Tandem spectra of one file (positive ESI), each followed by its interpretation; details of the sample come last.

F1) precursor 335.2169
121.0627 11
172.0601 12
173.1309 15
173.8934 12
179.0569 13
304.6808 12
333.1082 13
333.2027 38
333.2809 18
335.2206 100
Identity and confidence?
Ion formula probably C18H32NaO4+. This scan alone may not settle the call. It comes off at 10.6 min.

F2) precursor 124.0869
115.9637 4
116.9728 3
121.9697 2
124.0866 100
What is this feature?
Ion formula probably C6H10N3+. This scan alone may not settle the call. It comes off at 10.7 min.

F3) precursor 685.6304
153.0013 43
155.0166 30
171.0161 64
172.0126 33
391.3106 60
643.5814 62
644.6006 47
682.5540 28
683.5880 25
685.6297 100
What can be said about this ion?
Mass differences fit C3H6 to 643.5814. No confident formula. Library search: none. It comes off at 10.7 min.

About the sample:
Mass spectrometer: maXis
Run type: blank
Data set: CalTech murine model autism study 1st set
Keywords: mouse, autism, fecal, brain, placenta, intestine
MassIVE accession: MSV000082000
